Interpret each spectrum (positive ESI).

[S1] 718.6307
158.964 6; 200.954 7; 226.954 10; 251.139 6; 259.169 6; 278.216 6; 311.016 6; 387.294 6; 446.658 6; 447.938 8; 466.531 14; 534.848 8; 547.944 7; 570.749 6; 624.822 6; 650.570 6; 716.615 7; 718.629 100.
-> Ion formula probably C43H85NNaO5+. This ion alone may not settle the call. Retention 586 s.

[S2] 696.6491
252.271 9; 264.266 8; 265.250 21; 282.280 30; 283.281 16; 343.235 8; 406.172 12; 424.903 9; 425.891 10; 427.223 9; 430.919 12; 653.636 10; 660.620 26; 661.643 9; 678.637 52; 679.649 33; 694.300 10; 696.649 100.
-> Fragments: 678.637 C43H84NO4+, 282.280 C18H36NO+. Likely the lipid Cer 43:1;O4 (C43H85NO5, [M+H]+). Retention 597 s.

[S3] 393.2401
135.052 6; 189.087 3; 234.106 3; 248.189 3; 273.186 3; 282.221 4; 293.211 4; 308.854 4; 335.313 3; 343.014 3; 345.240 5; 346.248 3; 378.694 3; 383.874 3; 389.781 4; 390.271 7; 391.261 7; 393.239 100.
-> Ion formula probably C24H34NaO3+. This ion alone may not settle the call. Retention 488 s.

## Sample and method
Source: Cyanobacteria
Acquired on: maXis
Preparation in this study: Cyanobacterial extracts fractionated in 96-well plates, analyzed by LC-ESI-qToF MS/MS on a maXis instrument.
Method: LC-ESI-qToF MS/MS, maXis
Title: Cyanobacteria
